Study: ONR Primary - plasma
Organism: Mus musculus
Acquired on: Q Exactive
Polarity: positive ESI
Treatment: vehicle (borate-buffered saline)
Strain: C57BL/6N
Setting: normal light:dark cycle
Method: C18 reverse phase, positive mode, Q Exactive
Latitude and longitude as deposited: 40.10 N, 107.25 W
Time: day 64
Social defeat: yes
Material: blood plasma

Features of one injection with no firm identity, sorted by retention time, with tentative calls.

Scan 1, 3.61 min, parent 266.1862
266.186:999[C14H24N3O2+ (precursor)] 248.176:588[C14H22N3O+ (loss of H2O)] 220.181:283[C13H22N3+ (loss of CH2O2)] 91.915:71 197.988:58 244.992:57 144.861:57 127.090:54 176.024:52 60.907:50
-> Composition C14H24N3O2+; not identified further. This scan alone may not settle the call.
Structure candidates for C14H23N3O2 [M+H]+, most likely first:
CCCn1cnc2c1CCC(CCCN)(C(=O)O)C2, p=23%
none of these, p=77%

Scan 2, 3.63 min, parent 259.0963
149.060:999[C9H9O2+ from *C(=O)C(C)c1ccc(O)cc1] 121.065:587[C8H9O+ from *C(C)c1ccc(O)cc1] 165.055:202[C9H9O3+ from *C(C)C(=O)c1ccc(O)cc1O] 137.060:147[C8H9O2+] 213.091:89[C14H13O2+ (loss of CH2O2)] 259.097:70[C15H15O4+ (precursor)] 150.063:67 119.049:44[C8H7O+] 241.086:40 147.044:25 93.070:19 122.068:12 107.049:10
-> [M+H]+ of C15H14O4, probably O-Desmethylangolensin, CC(C(=O)c1ccc(O)cc1O)c1ccc(O)cc1.
Structure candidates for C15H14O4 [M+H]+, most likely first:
O-Desmethylangolensin, CC(C(=O)c1ccc(O)cc1O)c1ccc(O)cc1, p=72%
none of these, p=28%

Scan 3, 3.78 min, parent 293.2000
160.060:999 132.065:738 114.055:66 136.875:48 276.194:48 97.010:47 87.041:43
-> No formula scored well. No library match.

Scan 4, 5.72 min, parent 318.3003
318.300:999[C18H40NO3+ (precursor)] 270.279:442[C17H36NO+ (loss of CH4O2)] 88.076:71[C4H10NO+] 74.060:66[C3H8NO+] 98.938:64 71.086:60[C5H11+]
-> Likely formula C18H39NO3 ([M+H]+, ion C18H40NO3+).
Structure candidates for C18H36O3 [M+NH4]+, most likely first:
10(S)-Hydroxyoctadecanoic acid, CCCCCCCCC(O)CCCCCCCCC(=O)O, p=10%
none of these, p=90%

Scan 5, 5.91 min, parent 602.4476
89.060:999[C4H9O2+] 133.086:388[C6H13O3+] 71.086:294[C5H11+] 57.070:206[C4H9+] 85.101:161[C6H13+] 177.112:87[C8H17O4+] 269.227:57[C20H29+] 117.091:56[C6H13O2+] 155.010:53 518.576:52 73.065:45[C4H9O+] 571.387:42 98.984:36 116.955:35
-> Tentatively CCCCCCCCCOCCOCCOCCOCCOCCOCCOCCOCCOCCOCCO (C29H60O11, [M+NH4]+).
Structure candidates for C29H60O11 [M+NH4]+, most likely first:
CCCCCCCCCOCCOCCOCCOCCOCCOCCOCCOCCOCCOCCO, p=59%
none of these, p=41%

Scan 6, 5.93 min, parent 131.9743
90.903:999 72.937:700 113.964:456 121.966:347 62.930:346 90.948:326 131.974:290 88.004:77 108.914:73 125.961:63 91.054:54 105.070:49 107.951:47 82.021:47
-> Likely inorganic or metal-containing ion.

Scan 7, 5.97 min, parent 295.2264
295.226:999[C18H31O3+ (precursor)] 277.216:639[C18H29O2+ (loss of H2O)] 93.070:186[C7H9+] 81.070:180[C6H9+] 67.055:175[C5H7+] 71.086:167[C5H11+] 95.086:165[C7H11+] 99.080:158[C6H11O+] 151.112:156[C10H15O+] 137.096:131[C9H13O+] 109.101:120[C8H13+] 79.054:108[C6H7+] 121.101:99[C9H13+] 69.070:88[C5H9+] 119.086:85[C9H11+] 95.049:85[C6H7O+] 133.101:82[C10H13+] 107.085:82[C8H11+]
-> Tentatively the lipid FA 18:3;O (C18H30O3, [M+H]+).

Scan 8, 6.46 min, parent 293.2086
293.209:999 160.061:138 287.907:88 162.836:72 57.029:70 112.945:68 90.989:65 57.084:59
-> Ion formula probably C16H30NaO3+. Another ion of the same compound would help confirm this.

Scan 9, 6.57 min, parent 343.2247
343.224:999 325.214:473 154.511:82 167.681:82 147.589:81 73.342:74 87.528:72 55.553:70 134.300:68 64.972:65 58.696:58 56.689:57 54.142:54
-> Ion formula probably C20H32NaO3+. This scan alone may not settle the call.

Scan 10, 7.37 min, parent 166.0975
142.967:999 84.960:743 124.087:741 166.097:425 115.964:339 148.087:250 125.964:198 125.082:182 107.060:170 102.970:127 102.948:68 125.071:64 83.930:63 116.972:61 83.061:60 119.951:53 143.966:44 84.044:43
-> Likely formula C8H11N3O ([M+H]+, ion C8H12N3O+). Some main peaks are unassigned, so the spectrum may be mixed.

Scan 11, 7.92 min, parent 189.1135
189.114:999[C10H13N4+ (precursor)] 148.087:519[C8H10N3+ (loss of C2H3N)] 149.023:162 172.087:112[C10H10N3+ (loss of NH3)] 173.083:76 179.935:70 65.059:59
-> Composition C10H13N4+; not identified further. This scan alone may not settle the call.

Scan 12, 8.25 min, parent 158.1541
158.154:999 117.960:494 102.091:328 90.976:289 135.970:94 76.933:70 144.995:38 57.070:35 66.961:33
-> Likely formula C9H19NO ([M+H]+, ion C9H20NO+).

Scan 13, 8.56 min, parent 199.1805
74.097:999[C4H12N+] 100.076:325[C5H10NO+ (loss of C6H13N)] 80.948:314 199.180:283[C11H23N2O+ (precursor)] 91.054:167[C7H7+] 117.960:101 82.945:80 172.926:78 115.964:77 109.108:76 86.020:70 84.970:65 93.875:64
-> Likely formula C11H22N2O ([M+H]+, ion C11H23N2O+). This scan alone may not settle the call.
Structure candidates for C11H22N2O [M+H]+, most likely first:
3-cyclohexyl-1,1-diethylurea, CCN(CC)C(=O)NC1CCCCC1, p=18%
none of these, p=82%

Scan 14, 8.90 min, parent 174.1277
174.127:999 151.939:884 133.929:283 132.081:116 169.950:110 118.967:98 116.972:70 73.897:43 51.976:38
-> Ion formula probably C12H16N+. The call may need more than this one scan.

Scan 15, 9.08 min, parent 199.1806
74.097:999[C4H12N+] 100.076:280[C5H10NO+ (loss of C6H13N)] 199.181:276[C11H23N2O+ (precursor)]
-> Likely formula C11H22N2O ([M+H]+, ion C11H23N2O+).
Structure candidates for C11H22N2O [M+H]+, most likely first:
3-cyclohexyl-1,1-diethylurea, CCN(CC)C(=O)NC1CCCCC1, p=11%
none of these, p=89%

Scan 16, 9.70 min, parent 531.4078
105.001:999[C3H5O2S+] 71.086:214[C5H11+] 73.029:201[C3H5O2+] 57.070:192[C4H9+] 85.101:140[C6H13+] 83.085:43[C6H11+] 405.097:41 129.955:38 133.843:34
-> Likely CCCCCCCCCCCCOC(=O)CCSCCC(=O)OCCCCCCC(O)CCCCC or a close isomer (C30H58O5S, [M+H]+).
Structure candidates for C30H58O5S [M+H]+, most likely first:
Didodecyl 3,3'-sulphinylbispropionate, CCCCCCCCCCCCOC(=O)CC[S+]([O-])CCC(=O)OCCCCCCCCCCCC, p=30%
CCCCCCCCCCCCOC(=O)CCSCCC(=O)OCCCCCCC(O)CCCCC, p=5%
CCCCCCCCCCCCOC(=O)CCSCC(O)C(=O)OCCCCCCCCCCCC, p=4%
CC(C)CCCCCCCCCOC(=O)CC[S+]([O-])CCC(=O)OCCCCCCCCCC(C)C (in silico), p=3%
CCCCCCCCCCCCOC(=O)CCSCCC(=O)OCCCCCCCCCCCCO (in silico), p=3%
none of these, p=55%
